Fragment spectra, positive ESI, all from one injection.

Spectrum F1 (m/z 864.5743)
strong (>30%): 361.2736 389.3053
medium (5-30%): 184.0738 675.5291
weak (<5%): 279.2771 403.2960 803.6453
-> Likely the lipid PS 40:3 (C46H84NO10P, [M+Na]+). Another ion of the same compound would help confirm this. Retention 16.1 min.

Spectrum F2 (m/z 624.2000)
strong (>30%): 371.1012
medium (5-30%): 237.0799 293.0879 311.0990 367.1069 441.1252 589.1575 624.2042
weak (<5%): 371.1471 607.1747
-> Likely siloxane background ion. A better scan would help confirm this. Retention 16.1 min.

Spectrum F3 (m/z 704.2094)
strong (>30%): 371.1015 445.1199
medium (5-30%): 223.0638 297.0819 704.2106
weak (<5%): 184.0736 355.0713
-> Likely siloxane background ion. A better scan would help confirm this. Retention 16.1 min.

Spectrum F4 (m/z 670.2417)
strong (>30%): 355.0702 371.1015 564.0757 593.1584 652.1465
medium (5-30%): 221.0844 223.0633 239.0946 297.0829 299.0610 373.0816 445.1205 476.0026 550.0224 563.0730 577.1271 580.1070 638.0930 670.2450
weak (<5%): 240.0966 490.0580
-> Likely siloxane background ion. A better scan would help confirm this. Retention 16.1 min.

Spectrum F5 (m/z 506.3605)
strong (>30%): 488.3502 [C26H51NO5P+ (H2O lost)]
medium (5-30%): 390.3745 408.3840 [C26H50NO2+ (H3PO4 lost)] 506.3615 [precursor]
-> Ion C26H53NO6P+, likely [M+H]+ of C26H52NO6P; structure open. Class: Sphingolipids. Retention 16.1 min.

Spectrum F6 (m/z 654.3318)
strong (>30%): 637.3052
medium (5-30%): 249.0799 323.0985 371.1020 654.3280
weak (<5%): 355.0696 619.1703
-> Neutral losses: NH3 to 637.3052. No formula scored well. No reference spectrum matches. Retention 16.0 min.

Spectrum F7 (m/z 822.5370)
strong (>30%): 724.5737 [C42H78NO8+ (H2O4S lost)]
medium (5-30%): 184.0741 562.5164 742.5776 [C42H80NO9+ (SO3 lost)] 822.5435 [precursor]
weak (<5%): 250.8969 580.5275 [C36H70NO4+] 723.4629
-> A weak lead: SHexCer 36:2;O3, C42H79NO12S, [M+H]+. Retention 16.2 min.

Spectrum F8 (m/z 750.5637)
strong (>30%): 621.4875 [C34H70O7P+] 750.5670 [precursor]
medium (5-30%): 184.0748 496.3448
weak (<5%): 154.0434 176.0437 209.1896 [C14H25O+] 224.2511 405.2461 723.5917 733.4836
-> Composition C40H81NO9P+; not identified further. Class: Glycerophospholipids. A better scan would help confirm this. Retention 16.0 min.

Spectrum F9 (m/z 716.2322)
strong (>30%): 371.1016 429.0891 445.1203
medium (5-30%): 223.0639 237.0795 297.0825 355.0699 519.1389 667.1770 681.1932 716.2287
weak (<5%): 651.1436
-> Likely siloxane background ion. Retention 16.1 min.

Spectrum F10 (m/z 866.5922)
strong (>30%): 339.2900 [C21H39O3+] 385.2746 866.5916 [precursor]
medium (5-30%): 69.9646 116.8890 184.0737 [C5H15NO4P+] 227.9735 281.0744 391.8921 723.6508
-> Ion C48H85NO10P+, likely [M+H]+ of C48H84NO10P; structure open. Retention 16.0 min.

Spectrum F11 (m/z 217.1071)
strong (>30%): 155.0706 [C8H11O3+ (C2H6O2 lost)] 173.0811 [C8H13O4+ (C2H4O lost)] 217.1072 [precursor]
medium (5-30%): 89.0603 [C4H9O2+] 111.0445 [C6H7O2+] 129.0546 [C6H9O3+ (C4H8O2 lost)] 199.0973 [C10H15O4+ (H2O lost)]
weak (<5%): 101.0602
-> [M+H]+ of C10H16O5; a weak lead is Lactone G (AA-DEG), O=C1CCCCC(=O)OCCOCCO1 or something close to it. Retention 16.1 min.
Ranked candidates: Lactone G (AA-DEG), O=C1CCCCC(=O)OCCOCCO1 as [M+H]+ 32%; bis(2-hydroxyethyl) hexanedioate, O=C(CCCCC(=O)OCCO)OCCO as [M+H-H2O]+ 7%; 6-[2-(2-hydroxyethoxy)ethoxy]-6-oxohexanoic acid, O=C(O)CCCCC(=O)OCCOCCO as [M+H-H2O]+ 6%; none of these 55%

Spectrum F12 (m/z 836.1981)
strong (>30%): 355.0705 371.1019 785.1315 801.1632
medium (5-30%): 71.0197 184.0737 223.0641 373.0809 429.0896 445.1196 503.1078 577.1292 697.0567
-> Likely siloxane background ion. A better scan would help confirm this. Retention 16.2 min.

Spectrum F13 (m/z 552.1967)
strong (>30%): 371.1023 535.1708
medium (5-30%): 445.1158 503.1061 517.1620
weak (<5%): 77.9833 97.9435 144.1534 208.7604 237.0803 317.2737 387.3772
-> Likely siloxane background ion. A better scan would help confirm this. Retention 16.1 min.

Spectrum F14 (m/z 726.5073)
strong (>30%): 597.4890
medium (5-30%): 405.2419 [C20H38O6P+] 726.5039 [precursor]
weak (<5%): 709.4816 [C40H70O8P+ (NH3 lost)] 723.4930
-> Best ion formula, uncertain: C40H73NO8P+. A better scan would help confirm this. Retention 16.2 min.

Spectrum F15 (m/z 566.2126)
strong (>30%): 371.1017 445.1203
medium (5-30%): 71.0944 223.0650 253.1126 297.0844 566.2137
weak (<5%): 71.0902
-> Likely siloxane background ion. A better scan would help confirm this. Retention 16.1 min.

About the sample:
Source: Mus musculus
Mass spectrometer: Q Exactive
Preparation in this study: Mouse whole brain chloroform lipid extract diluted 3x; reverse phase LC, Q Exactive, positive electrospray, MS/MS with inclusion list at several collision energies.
Study design: LC-MS/MS data from mouse whole brain lipid extracts and lipid standard mixes were acquired to support FDR-controlled metabolite annotation for imaging mass spectrometry. The runs differ mainly in collision energy and sample type (brain extract vs standard mix).
Sample: material: whole brain; genotype: wild type; extract: chloroform lipid extract, 3x diluted
Dataset: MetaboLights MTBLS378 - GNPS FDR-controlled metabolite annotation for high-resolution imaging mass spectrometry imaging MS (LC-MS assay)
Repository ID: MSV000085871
